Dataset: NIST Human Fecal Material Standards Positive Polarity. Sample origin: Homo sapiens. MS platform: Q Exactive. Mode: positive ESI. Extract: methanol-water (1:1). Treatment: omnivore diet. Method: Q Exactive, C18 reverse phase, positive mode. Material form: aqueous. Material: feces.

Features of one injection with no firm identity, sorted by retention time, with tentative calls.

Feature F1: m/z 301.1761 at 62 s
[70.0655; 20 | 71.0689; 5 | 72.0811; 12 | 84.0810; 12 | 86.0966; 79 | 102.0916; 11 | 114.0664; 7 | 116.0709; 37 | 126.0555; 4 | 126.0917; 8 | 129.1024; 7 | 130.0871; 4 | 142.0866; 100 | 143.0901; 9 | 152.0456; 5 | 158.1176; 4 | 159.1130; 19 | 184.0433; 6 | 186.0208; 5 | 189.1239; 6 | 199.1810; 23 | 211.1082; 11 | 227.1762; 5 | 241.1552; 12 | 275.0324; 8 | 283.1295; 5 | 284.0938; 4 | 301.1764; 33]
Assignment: C14H25N2O5+; most likely C14H24N2O5 as [M+H]+. No structure assigned. Estimated probability 0.73.
Assigned peaks: 70.0655: C4H8N+ | 72.0811: C4H10N+ | 84.0810: C5H10N+ | 86.0966: C5H12N+ | 102.0916: C5H12NO+ | 116.0709: C5H10NO2+ | 126.0555: C6H8NO2+ | 126.0917: C7H12NO+ | 129.1024: C6H13N2O+ | 130.0871: C6H12NO2+ | 142.0866: C7H12NO2+ | 159.1130: C7H15N2O2+ | 189.1239: C8H17N2O3+ | 199.1810: C11H23N2O+ | 211.1082: C10H15N2O3+ | 227.1762: C12H23N2O2+ | 241.1552: C12H21N2O3+ | 301.1764: precursor

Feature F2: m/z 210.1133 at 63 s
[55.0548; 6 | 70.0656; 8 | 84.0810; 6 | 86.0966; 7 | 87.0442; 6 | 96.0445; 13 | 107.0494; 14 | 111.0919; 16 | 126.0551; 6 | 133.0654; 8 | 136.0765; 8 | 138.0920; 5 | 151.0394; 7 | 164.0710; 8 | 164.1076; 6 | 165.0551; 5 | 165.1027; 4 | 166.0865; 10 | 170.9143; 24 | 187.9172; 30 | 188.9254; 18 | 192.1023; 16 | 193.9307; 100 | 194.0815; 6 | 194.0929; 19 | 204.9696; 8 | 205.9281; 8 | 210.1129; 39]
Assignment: Best ion formula, uncertain: C11H16NO3+. This scan alone may not settle the call. Some main peaks are unassigned, so the spectrum may be mixed.

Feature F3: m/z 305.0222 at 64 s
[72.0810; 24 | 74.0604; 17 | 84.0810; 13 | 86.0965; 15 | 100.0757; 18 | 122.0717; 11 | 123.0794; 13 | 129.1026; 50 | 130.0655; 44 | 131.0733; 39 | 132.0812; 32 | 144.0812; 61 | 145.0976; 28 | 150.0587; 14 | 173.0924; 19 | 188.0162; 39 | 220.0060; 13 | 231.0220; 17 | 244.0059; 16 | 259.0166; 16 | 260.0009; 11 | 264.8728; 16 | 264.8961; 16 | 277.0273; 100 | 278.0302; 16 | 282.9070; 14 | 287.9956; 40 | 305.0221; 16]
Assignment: Probably not a sample metabolite as such: iron adduct ion, FeC12H13N2O4+. This scan alone may not settle the call. Estimated probability 0.69.

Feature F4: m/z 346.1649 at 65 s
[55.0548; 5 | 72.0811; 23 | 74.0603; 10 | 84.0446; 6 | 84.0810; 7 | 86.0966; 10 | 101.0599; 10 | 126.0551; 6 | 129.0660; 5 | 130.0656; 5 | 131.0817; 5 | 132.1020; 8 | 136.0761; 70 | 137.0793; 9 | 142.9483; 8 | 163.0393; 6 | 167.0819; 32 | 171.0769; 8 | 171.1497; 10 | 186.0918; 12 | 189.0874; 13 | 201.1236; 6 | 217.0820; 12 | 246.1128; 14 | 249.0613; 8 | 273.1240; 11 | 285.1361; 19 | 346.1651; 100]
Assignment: Fragments with one fitting formula: 171.1497 C9H19N2O+, 171.0769 C7H11N2O3+, 167.0819 C8H11N2O2+, 136.0761 C8H10NO+, 132.1020 C6H14NO2+, 131.0817 C5H11N2O2+, 130.0656 C9H8N+, 129.0660 C5H9N2O2+, 126.0551 C6H8NO2+, 101.0599 C5H9O2+, 86.0966 C5H12N+, 84.0810 C5H10N+, 84.0446 C4H6NO+, 74.0603 C3H8NO+, 72.0811 C4H10N+, 55.0548 C4H7+. Often a marker: 136.0761 (tyrosine immonium); isomers are possible. No formula scored well. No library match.

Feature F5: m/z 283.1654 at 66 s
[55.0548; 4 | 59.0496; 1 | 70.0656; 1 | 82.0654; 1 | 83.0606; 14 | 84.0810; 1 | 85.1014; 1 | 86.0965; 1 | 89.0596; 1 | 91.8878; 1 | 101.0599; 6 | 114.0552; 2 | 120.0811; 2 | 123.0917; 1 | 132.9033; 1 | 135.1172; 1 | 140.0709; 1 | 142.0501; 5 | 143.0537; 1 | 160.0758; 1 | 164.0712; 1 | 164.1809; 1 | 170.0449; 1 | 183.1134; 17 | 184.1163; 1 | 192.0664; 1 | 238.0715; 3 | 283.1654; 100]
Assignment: C14H23N2O4+; most likely C14H22N2O4 as [M+H]+. No structure assigned. This scan alone may not settle the call. Estimated probability 0.73.
Assigned peaks: 55.0548: C4H7+ | 59.0496: C3H7O+ | 70.0656: C4H8N+ | 83.0606: C4H7N2+ | 84.0810: C5H10N+ | 86.0965: C5H12N+ | 101.0599: C5H9O2+ | 114.0552: C5H8NO2+ | 120.0811: C8H10N+ | 135.1172: C10H15+ | 140.0709: C7H10NO2+ | 142.0501: C6H8NO3+ | 170.0449: C7H8NO4+ | 183.1134: C9H15N2O2+ | 283.1654: precursor

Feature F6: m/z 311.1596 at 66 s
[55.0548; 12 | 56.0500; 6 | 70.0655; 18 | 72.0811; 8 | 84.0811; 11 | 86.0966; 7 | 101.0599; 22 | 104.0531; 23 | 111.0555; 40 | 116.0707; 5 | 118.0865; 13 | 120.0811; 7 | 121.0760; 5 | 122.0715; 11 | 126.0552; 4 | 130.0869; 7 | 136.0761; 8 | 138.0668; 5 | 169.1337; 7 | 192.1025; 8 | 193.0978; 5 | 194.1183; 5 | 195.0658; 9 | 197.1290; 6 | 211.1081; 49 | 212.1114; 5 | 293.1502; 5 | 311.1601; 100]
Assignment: Best ion formula, uncertain: C15H23N2O5+. This scan alone may not settle the call. Estimated probability 0.52.
Assigned peaks: 55.0548: C4H7+ | 56.0500: C3H6N+ | 70.0655: C4H8N+ | 72.0811: C4H10N+ | 84.0811: C5H10N+ | 86.0966: C5H12N+ | 101.0599: C5H9O2+ | 111.0555: C5H7N2O+ | 116.0707: C5H10NO2+ | 118.0865: C5H12NO2+ | 120.0811: C8H10N+ | 121.0760: C7H9N2+ | 126.0552: C6H8NO2+ | 130.0869: C6H12NO2+ | 136.0761: C8H10NO+ | 169.1337: C9H17N2O+ | 192.1025: C11H14NO2+ | 193.0978: C10H13N2O2+ | 194.1183: C11H16NO2+ | 195.0658: C10H11O4+ | 197.1290: C10H17N2O2+ | 211.1081: C10H15N2O3+ | 293.1502: C15H21N2O4+ | 311.1601: precursor

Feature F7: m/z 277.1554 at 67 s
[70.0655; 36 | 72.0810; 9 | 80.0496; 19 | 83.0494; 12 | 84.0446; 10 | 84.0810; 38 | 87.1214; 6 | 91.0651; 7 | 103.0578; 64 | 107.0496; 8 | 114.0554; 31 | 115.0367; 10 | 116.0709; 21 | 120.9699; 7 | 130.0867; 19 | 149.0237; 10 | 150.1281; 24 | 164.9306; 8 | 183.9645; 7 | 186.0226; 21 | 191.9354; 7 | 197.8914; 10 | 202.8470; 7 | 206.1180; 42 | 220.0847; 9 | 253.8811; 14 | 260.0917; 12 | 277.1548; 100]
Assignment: Best ion formula, uncertain: C15H21N2O3+. Another ion of the same compound would help confirm this. Estimated probability 0.55.
Assigned peaks: 70.0655: C4H8N+ | 72.0810: C4H10N+ | 80.0496: C5H6N+ | 83.0494: C5H7O+ | 84.0446: C4H6NO+ | 84.0810: C5H10N+ | 107.0496: C7H7O+ | 114.0554: C5H8NO2+ | 116.0709: C5H10NO2+ | 130.0867: C6H12NO2+ | 149.0237: C8H5O3+ | 150.1281: C10H16N+ | 206.1180: C12H16NO2+ | 220.0847: C11H12N2O3+• | 277.1548: precursor

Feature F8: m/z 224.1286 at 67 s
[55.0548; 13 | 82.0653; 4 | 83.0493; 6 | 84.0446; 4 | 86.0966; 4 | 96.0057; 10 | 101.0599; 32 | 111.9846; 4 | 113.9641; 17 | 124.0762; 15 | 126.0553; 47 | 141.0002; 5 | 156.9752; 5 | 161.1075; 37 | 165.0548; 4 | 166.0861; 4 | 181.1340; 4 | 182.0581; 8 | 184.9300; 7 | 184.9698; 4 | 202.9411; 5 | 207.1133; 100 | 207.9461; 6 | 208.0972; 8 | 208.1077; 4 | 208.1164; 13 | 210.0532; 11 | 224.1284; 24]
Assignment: Best ion formula, uncertain: C12H18NO3+. The call may need more than this one scan. Some main peaks are unassigned, so the spectrum may be mixed.
